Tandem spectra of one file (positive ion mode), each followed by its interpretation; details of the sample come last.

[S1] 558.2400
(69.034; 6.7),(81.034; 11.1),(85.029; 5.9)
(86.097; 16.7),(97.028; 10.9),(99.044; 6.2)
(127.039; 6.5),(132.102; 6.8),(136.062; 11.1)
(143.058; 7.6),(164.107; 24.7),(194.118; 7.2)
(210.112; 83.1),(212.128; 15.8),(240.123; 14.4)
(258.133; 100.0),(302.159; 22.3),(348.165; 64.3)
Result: Ranked ion formulas (unconfirmed): C22H40NO15+ (score 0.74, explains 96%). If right, neutral C22H39NO15, [M+H]+. Assuming C22H40NO15+: fragments: 348.165 C15H26NO8+, 258.133 C12H20NO5+, 210.112 C11H16NO3+. Elutes at 0.6 min.

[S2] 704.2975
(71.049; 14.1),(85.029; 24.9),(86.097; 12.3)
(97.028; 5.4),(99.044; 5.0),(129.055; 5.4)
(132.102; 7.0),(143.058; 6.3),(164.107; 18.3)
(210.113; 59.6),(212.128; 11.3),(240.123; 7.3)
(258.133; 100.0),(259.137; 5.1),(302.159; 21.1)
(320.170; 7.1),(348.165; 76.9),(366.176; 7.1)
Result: Ranked ion formulas (unconfirmed): C28H50NO19+ (score 0.20, explains 100%). Low-mass fragments fit 86.097 C5H12N+, 85.029 C4H5O2+, 71.049 C4H7O+. Elutes at 0.6 min.

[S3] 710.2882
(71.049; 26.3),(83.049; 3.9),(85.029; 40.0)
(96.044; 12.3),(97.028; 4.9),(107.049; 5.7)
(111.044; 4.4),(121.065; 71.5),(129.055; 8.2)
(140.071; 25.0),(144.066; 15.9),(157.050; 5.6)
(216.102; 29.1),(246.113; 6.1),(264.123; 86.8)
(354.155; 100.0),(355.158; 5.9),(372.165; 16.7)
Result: Ranked ion formulas (unconfirmed): C30H48NO18+ (score 0.43, explains 98%). Low-mass fragments fit 144.066 C6H10NO3+, 85.029 C4H5O2+, 71.049 C4H7O+. Elutes at 0.6 min.

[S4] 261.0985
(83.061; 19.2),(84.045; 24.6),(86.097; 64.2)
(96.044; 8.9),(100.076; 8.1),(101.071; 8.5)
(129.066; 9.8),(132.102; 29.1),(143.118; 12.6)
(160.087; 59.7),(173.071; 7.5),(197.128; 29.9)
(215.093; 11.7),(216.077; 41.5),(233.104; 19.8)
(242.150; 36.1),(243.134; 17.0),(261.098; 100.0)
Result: Ranked ion formulas (unconfirmed): C12H13N4O3+ (score 0.23, explains 65%). Losses from the precursor: CO to 233.104, CH3NO to 216.077, CH2O2 to 215.093. Low-mass fragments fit 129.066 C5H9N2O2+, 101.071 C4H9N2O+, 86.097 C5H12N+, 84.045 C4H6NO+, 83.061 C4H7N2+. Possible markers: 86.097 (leucine or isoleucine immonium), 84.045 (glutamate or glutamine fragment). Elutes at 0.6 min.

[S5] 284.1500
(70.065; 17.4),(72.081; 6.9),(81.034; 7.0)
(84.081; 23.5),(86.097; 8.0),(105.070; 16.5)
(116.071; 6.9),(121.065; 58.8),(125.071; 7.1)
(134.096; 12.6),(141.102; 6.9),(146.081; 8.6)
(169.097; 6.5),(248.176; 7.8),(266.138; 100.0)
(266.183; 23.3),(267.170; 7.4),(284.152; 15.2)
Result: Ion C14H22NO5+, likely [M+H]+ of C14H21NO5; structure open. A better scan would help confirm this. Elutes at 0.6 min.

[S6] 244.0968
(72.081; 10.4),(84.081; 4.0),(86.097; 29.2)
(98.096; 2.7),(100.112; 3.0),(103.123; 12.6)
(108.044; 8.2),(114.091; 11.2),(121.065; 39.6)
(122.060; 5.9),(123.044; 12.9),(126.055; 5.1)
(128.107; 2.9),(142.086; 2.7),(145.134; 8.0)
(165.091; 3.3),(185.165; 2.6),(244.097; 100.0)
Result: Fragments: 123.044 C7H7O2+, 122.060 C7H8NO+, 121.065 C8H9O+, 108.044 C6H6NO+. Best ion formula, uncertain: C14H14NO3+. Elutes at 0.6 min.

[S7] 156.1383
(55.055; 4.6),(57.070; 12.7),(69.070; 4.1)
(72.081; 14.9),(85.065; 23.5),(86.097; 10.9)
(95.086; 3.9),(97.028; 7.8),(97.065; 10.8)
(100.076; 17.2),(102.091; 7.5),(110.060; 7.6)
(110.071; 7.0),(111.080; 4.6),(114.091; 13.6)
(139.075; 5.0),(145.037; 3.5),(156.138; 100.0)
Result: Fragment formulas: 114.091 C6H12NO+, 100.076 C5H10NO+, 86.097 C5H12N+, 85.065 C5H9O+, 72.081 C4H10N+, 57.070 C4H9+. Ion C9H18NO+, likely [M+H]+ of C9H17NO; structure open. Elutes at 0.7 min.
Structure candidates for C9H17NO [M+H]+, most likely first: N-but-3-enylpentanamide, C=CCCNC(=O)CCCC: 0.06; other: 0.94

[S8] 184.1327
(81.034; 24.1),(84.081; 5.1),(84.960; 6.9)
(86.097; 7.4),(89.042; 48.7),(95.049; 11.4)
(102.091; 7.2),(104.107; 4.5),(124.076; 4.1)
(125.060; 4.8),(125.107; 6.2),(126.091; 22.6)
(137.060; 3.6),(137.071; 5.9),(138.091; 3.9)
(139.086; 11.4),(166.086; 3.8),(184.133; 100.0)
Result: Assigned ions: 126.091 C7H12NO+, 95.049 C6H7O+, 86.097 C5H12N+, 81.034 C5H5O+. Best ion formula, uncertain: C10H18NO2+. Elutes at 0.7 min.

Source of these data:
Species: Homo sapiens
MS platform: Q Exactive
This injection: clinical group: healthy; material: feces; method: C18 positive ESI, Q Exactive; extract: ethanol-water (9:1)
Study: Amerindians UrbanizationGradient
MassIVE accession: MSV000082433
